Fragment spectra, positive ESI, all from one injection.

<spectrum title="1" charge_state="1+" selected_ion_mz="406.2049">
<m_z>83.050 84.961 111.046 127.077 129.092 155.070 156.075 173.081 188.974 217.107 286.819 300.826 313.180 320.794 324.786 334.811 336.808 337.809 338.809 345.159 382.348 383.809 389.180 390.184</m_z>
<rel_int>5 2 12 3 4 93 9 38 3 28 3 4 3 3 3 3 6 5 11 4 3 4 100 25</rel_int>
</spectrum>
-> [M+NH4]+ of C18H28O9; a weak lead is 1,4,7,14,17-pentaoxacyclotricosane-8,13,18,23-tetrone, O=C1CCCCC(=O)OCCOC(=O)CCCCC(=O)OCCOCCO1 or something close to it. It comes off at 11.1 min.
Chance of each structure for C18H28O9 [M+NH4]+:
- 0.49 1,4,7,14,17-pentaoxacyclotricosane-8,13,18,23-tetrone, O=C1CCCCC(=O)OCCOC(=O)CCCCC(=O)OCCOCCO1
- 0.51 other
Peak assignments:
- 83.050 C5H7O+
- 111.046 C6H7O2+
- 217.107 C10H17O5+
- 389.180 C18H29O9+

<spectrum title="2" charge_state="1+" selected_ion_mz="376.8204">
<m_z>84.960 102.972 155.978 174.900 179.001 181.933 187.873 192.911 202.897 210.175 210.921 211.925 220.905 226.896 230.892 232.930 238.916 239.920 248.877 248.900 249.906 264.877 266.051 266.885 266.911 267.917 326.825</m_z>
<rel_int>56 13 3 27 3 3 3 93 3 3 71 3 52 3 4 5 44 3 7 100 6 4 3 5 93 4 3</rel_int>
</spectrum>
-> Likely inorganic or metal-containing ion. It comes off at 11.1 min.

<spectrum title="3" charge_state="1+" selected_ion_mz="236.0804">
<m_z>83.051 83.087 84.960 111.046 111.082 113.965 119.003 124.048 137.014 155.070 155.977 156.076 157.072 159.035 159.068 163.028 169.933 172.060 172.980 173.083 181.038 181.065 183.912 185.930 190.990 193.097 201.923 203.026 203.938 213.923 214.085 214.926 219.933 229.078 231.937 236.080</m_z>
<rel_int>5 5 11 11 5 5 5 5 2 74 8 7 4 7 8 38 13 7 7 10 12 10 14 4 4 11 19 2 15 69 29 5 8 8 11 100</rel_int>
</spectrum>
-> Small ions: 111.046 C6H7O2+, 83.087 C6H11+, 83.051 C5H7O+. It comes off at 11.1 min.

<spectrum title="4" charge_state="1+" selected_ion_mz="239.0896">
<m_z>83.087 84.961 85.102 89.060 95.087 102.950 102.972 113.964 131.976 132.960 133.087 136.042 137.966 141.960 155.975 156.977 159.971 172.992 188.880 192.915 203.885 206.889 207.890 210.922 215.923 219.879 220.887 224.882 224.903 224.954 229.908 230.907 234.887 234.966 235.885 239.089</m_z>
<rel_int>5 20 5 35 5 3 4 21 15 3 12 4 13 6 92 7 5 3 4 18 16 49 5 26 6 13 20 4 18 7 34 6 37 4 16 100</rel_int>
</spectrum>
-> The ion is C10H16NaO5+. Another ion of the same compound would help confirm this. Some main peaks are unassigned, so the spectrum may be mixed. It comes off at 11.1 min.

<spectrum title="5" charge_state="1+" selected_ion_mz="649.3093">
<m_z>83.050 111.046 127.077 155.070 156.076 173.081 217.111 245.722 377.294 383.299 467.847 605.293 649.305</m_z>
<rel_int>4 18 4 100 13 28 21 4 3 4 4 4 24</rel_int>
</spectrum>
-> Ion formula probably C30H49O15+. It comes off at 11.1 min.
Chance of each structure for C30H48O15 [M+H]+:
- 0.22 O=C1CCCCC(=O)OCCOCCOC(=O)CCCCC(=O)OCCOCCOC(=O)CCCCC(=O)OCCOCCO1 (in silico)
- 0.78 other
Peak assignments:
- 83.050 C5H7O+
- 111.046 C6H7O2+
- 127.077 C7H11O2+
- 383.299 C26H39O2+
- 649.305 C30H49O15+ precursor

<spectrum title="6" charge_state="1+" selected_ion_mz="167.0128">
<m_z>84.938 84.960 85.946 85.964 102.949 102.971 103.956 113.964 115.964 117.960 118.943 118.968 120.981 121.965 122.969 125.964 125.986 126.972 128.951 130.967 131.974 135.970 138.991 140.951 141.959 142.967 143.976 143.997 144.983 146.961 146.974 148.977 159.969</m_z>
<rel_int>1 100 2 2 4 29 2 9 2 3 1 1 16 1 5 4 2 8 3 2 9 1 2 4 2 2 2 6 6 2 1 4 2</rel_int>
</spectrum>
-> Likely inorganic or metal-containing ion. It comes off at 11.1 min.

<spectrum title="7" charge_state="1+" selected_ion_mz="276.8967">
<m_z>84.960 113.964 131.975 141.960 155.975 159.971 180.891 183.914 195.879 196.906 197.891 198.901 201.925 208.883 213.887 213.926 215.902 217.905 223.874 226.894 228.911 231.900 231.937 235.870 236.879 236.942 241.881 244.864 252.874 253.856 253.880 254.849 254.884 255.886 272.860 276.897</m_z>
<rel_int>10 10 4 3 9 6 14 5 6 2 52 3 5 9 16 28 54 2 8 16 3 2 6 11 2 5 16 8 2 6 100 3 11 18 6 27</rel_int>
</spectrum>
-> Likely inorganic or metal-containing ion. It comes off at 11.1 min.

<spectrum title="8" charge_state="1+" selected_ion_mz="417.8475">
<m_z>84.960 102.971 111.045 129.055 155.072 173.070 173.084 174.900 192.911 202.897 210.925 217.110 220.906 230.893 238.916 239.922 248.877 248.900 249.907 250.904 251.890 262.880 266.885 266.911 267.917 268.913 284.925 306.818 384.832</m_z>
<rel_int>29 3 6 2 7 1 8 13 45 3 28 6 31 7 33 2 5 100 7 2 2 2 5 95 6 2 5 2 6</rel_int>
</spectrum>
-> Likely inorganic or metal-containing ion. It comes off at 11.1 min.

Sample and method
Organism or sample type: Homo sapiens
Acquired on: Q Exactive
Study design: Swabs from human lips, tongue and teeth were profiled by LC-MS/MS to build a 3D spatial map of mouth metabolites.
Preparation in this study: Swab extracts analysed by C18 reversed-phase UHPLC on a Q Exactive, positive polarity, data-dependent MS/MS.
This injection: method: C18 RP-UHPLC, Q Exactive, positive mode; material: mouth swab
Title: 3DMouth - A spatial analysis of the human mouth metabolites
Tags: Human, Swab, Mouth, Teeth
Repository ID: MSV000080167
